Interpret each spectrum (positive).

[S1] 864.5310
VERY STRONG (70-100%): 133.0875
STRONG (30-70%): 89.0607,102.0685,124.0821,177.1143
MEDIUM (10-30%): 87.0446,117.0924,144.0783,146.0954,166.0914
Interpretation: By mass alone: 117.0924 C6H13O2+, 89.0607 C4H9O2+, 87.0446 C4H7O2+. Commonly read as 89.0607 (polyethylene glycol unit), though other structures fit. Eluted at 5.3 min.

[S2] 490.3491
VERY STRONG (70-100%): 490.3484
STRONG (30-70%): 85.0275
MEDIUM (10-30%): 144.1017
WEAK (0-10%): 93.0681,107.0848,109.0640,119.0838,121.0994,123.0398,145.0488
Interpretation: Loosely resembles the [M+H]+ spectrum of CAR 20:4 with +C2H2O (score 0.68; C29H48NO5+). Eluted at 6.2 min.

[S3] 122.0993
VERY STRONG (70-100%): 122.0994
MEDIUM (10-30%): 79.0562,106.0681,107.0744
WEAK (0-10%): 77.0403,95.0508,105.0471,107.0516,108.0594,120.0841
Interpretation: Precursor loses C2H7N to 77.0403. Eluted at 13.2 min.

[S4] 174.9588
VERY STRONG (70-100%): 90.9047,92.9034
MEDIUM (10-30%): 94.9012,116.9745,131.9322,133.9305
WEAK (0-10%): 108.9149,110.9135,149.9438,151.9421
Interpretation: Likely inorganic or metal-containing ion. Estimated probability 0.80. Eluted at 13.3 min.

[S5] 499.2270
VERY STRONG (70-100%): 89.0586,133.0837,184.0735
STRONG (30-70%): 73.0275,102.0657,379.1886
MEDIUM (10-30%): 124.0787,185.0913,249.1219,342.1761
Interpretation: By mass alone: 89.0586 C4H9O2+, 73.0275 C3H5O2+. Commonly read as 89.0586 (polyethylene glycol unit), though other structures fit. Eluted at 5.2 min.

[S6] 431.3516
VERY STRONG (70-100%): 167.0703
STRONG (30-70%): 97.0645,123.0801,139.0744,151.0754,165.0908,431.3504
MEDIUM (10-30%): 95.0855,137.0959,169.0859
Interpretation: Ranked ion formulas (unconfirmed): C28H47O3+, score 0.70. Assuming C28H47O3+: fragment formulas: 169.0859 C9H13O3+, 167.0703 C9H11O3+, 165.0908 C10H13O2+, 151.0754 C9H11O2+, 139.0744 C8H11O2+, 137.0959 C9H13O+, 123.0801 C8H11O+, 97.0645 C6H9O+, 95.0855 C7H11+. Eluted at 10.0 min.

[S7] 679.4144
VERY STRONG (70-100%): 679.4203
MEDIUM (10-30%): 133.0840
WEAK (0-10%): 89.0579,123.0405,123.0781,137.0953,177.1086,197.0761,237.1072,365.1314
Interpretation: By mass alone: 89.0579 C4H9O2+. Commonly read as 89.0579 (polyethylene glycol unit), though other structures fit. Eluted at 6.5 min.

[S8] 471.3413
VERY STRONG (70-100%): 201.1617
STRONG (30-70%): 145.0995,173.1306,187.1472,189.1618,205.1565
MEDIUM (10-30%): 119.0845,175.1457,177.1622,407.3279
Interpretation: Tentative composition C30H47O4+. The call may need more than this one scan. Estimated probability 0.63. Eluted at 5.8 min.
Fragment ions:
- m/z 407.3279 C29H43O+ loss of CH2O2 + H2O
- m/z 205.1565 C14H21O+
- m/z 201.1617 C15H21+
- m/z 189.1618 C14H21+
- m/z 187.1472 C14H19+
- m/z 177.1622 C13H21+
- m/z 175.1457 C13H19+
- m/z 173.1306 C13H17+
- m/z 145.0995 C11H13+
- m/z 119.0845 C9H11+
Structure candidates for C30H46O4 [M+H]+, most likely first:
- enoxolone, CC1(C(=O)O)CCC2(C)CCC3(C)C(=CC(=O)C4C5(C)CCC(O)C(C)(C)C5CCC43C)C2C1 (15%)
- 11-Keto-beta-boswellic acid, CC1CCC2(C)CCC3(C)C(=CC(=O)C4C5(C)CCC(O)C(C)(C(=O)O)C5CCC43C)C2C1C (10%)
- Obtusilin, CC1CCC2(C(=O)O)CCC3(C)C(=CC(=O)C4C5(C)CCC(O)C(C)(C)C5CCC43C)C2C1C (3%)
- other (72%)

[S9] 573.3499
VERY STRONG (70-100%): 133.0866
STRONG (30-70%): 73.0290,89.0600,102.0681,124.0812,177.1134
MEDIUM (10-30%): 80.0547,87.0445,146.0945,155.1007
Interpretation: Tentative composition C26H53O13+. Estimated probability 0.54. Eluted at 5.4 min.
Fragment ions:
- m/z 177.1134 C8H17O4+
- m/z 133.0866 C6H13O3+
- m/z 89.0600 C4H9O2+
- m/z 87.0445 C4H7O2+
- m/z 73.0290 C3H5O2+
Structure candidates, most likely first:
- HO-PEG13-OH, OCCOCCOCCOCCOCCOCCOCCOCCOCCOCCOCCOCCOCCO as [M+H-H2O]+ (30%)
- C=COCCOCCOCCOCCOCCOCCOCCOCCOCCOCCOCCOCCO as [M+H]+ (5%)
- C1COCCOCCOCCOCCOCCOCCOCCOCCOCCOCCOCCOCCO1 as [M+H]+ (5%)
- CC(C)(C)OC(=O)COCCOCCOCCOCCOCCOCCOCCOCCOCCOCCO as [M+H]+ (4%)
- other (56%)

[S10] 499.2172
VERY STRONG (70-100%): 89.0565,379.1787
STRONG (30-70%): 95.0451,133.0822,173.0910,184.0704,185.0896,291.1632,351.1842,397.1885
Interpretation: Unassigned. Eluted at 5.2 min.

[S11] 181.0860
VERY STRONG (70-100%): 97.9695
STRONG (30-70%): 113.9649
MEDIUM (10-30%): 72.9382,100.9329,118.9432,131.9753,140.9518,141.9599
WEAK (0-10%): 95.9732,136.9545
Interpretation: Likely inorganic or metal-containing ion. Estimated probability 0.80. Eluted at 13.4 min.

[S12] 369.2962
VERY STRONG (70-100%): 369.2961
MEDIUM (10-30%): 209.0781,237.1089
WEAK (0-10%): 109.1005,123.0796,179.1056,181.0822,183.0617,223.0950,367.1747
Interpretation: Tentative composition C22H41O4+. The call may need more than this one scan. Eluted at 7.4 min.

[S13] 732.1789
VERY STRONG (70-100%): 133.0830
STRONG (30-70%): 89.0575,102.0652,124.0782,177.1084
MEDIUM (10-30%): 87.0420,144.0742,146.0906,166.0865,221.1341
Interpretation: By mass alone: 146.0906 C5H12N3O2+. Eluted at 5.2 min.

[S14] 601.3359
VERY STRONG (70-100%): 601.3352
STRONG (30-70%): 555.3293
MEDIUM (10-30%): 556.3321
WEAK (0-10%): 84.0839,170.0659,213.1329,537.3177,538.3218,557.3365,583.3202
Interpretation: Precursor loses H2O to 583.3202, CH2O2 to 555.3293, CH2O2 + H2O to 537.3177. Eluted at 3.6 min.

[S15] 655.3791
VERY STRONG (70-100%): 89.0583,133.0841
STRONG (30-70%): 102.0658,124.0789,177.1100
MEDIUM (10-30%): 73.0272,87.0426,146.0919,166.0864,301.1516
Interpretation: By mass alone: 89.0583 C4H9O2+, 87.0426 C4H7O2+, 73.0272 C3H5O2+. Commonly read as 89.0583 (polyethylene glycol unit), though other structures fit. Eluted at 5.5 min.

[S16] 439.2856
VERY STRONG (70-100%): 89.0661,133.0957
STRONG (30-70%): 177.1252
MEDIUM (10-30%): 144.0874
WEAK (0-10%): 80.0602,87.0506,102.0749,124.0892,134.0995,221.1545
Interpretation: By mass alone: 133.0957 C5H13N2O2+. Eluted at 4.2 min.

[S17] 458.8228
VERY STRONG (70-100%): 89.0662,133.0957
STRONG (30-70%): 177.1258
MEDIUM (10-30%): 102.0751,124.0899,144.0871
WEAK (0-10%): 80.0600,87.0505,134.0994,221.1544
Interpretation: By mass alone: 133.0957 C5H13N2O2+. Eluted at 4.2 min.

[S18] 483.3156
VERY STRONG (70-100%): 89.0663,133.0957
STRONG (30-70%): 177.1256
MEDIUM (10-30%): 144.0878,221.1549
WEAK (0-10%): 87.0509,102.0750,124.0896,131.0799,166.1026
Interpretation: By mass alone: 133.0957 C5H13N2O2+, 131.0799 C5H11N2O2+. Eluted at 4.3 min.

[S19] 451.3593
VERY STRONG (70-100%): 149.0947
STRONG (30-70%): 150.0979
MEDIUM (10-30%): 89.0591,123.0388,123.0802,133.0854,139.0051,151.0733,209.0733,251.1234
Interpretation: By mass alone: 89.0591 C4H9O2+. Commonly read as 89.0591 (polyethylene glycol unit), though other structures fit. Eluted at 6.9 min.

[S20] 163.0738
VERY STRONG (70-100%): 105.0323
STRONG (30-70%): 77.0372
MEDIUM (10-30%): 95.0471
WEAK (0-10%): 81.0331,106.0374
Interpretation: Tentative composition C10H11O2+. This scan alone may not settle the call. Estimated probability 0.90. Eluted at 6.6 min.
Fragment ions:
- m/z 105.0323 C7H5O+ loss of C3H6O
- m/z 77.0372 C6H5+ loss of C4H6O2
Structure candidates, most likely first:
- Allyl benzoate, C=CCOC(=O)c1ccccc1 as [M+H]+ (26%)
- Benzoylacetone, CC(=O)CC(=O)c1ccccc1 as [M+H]+ (6%)
- cyclopropyl benzoate, O=C(OC1CC1)c1ccccc1 as [M+H]+ (3%)
- 3-hydroxypropyl benzoate, O=C(OCCCO)c1ccccc1 as [M+H-H2O]+ (3%)
- 2-hydroxypropyl benzoate, CC(O)COC(=O)c1ccccc1 as [M+H-H2O]+ (3%)
- other (59%)

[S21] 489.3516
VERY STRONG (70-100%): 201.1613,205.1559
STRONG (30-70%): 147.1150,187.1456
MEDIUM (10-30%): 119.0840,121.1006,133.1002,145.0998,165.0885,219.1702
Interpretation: Tentative composition C30H49O5+. The call may need more than this one scan. Estimated probability 0.75. Eluted at 5.8 min.
Fragment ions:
- m/z 205.1559 C14H21O+
- m/z 201.1613 C15H21+
- m/z 187.1456 C14H19+
- m/z 147.1150 C11H15+
- m/z 145.0998 C11H13+
- m/z 133.1002 C10H13+
- m/z 121.1006 C9H13+
- m/z 119.0840 C9H11+

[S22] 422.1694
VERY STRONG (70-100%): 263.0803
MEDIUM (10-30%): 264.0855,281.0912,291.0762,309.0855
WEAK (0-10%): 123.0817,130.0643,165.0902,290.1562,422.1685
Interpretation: Likely formula C23H23N3O5 ([M+H]+, ion C23H24N3O5+). Estimated probability 0.85. Eluted at 5.5 min.
Fragment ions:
- m/z 422.1685 C23H24N3O5+ precursor
- m/z 309.0855 C17H13N2O4+
- m/z 291.0762 C17H11N2O3+
- m/z 281.0912 C16H13N2O3+
- m/z 263.0803 C16H11N2O2+
- m/z 165.0902 C10H13O2+
- m/z 130.0643 C9H8N+
- m/z 123.0817 C8H11O+
Structure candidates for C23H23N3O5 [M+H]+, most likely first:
- CC(C)CC(NC(=O)c1cc2c([nH]c3ccccc32)c(-c2ccc(CO)o2)n1)C(=O)O (in silico) (11%)
- CCC(C)C(NC(=O)c1cc2c([nH]c3ccccc32)c(-c2ccc(CO)o2)n1)C(=O)O (in silico) (8%)
- other (81%)

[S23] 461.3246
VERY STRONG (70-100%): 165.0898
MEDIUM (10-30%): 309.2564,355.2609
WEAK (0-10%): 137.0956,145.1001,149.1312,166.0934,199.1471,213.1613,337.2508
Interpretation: Tentative composition C28H45O5+. Estimated probability 0.56. Eluted at 7.3 min.
Fragment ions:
- m/z 355.2609 C24H35O2+
- m/z 309.2564 C23H33+
- m/z 213.1613 C16H21+
- m/z 199.1471 C15H19+
- m/z 165.0898 C10H13O2+
- m/z 149.1312 C11H17+
- m/z 145.1001 C11H13+
- m/z 137.0956 C9H13O+

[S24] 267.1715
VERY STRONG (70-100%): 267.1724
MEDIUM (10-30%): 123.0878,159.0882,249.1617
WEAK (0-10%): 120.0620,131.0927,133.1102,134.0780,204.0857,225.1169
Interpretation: Precursor loses H2O to 249.1617. Eluted at 3.9 min.

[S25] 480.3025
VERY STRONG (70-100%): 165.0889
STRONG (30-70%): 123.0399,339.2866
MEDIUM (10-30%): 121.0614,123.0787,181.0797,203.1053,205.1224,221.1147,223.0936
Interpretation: Tentative composition C23H47NO7P+. This scan alone may not settle the call. Estimated probability 0.76. Eluted at 6.5 min.
Fragment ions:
- m/z 339.2866 C21H39O3+
- m/z 223.0936 C12H15O4+
- m/z 221.1147 C13H17O3+
- m/z 205.1224 C13H17O2+
- m/z 203.1053 C13H15O2+
- m/z 165.0889 C10H13O2+
- m/z 123.0787 C8H11O+

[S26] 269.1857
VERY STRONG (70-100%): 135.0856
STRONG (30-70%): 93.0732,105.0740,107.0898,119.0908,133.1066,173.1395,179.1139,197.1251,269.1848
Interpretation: No annotation. Eluted at 3.6 min.

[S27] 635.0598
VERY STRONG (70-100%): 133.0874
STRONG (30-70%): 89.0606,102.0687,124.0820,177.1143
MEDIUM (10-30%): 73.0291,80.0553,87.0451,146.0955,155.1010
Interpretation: By mass alone: 89.0606 C4H9O2+, 87.0451 C4H7O2+, 73.0291 C3H5O2+. Commonly read as 89.0606 (polyethylene glycol unit), though other structures fit. Eluted at 5.3 min.

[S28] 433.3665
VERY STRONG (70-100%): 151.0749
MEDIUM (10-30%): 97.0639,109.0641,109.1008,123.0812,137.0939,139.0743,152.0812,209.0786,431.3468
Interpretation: Likely formula C28H48O3 ([M+H]+, ion C28H49O3+). Likely class: Prenol lipids. This scan alone may not settle the call. Estimated probability 0.84. Eluted at 8.7 min.
Fragment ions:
- m/z 151.0749 C9H11O2+
- m/z 139.0743 C8H11O2+
- m/z 123.0812 C8H11O+
- m/z 109.1008 C8H13+
- m/z 109.0641 C7H9O+
- m/z 97.0639 C6H9O+
Structure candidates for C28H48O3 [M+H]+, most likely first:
- 13'-Hydroxy-gamma-tocopherol, Cc1c(O)cc2c(c1C)OC(C)(CCCC(C)CCCC(C)CCCC(C)CO)CC2 (26%)
- Cc1cc(O)c(C)c2c1OC(C)(CCCC(C)CCCC(C)CCCC(C)CO)CC2 (in silico) (3%)
- other (71%)

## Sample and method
Species: Homo sapiens
Instrument: maXis
Extract: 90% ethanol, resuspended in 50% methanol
Material: feces (swab extract)
Method: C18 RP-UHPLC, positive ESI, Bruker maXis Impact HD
Project: feeding study
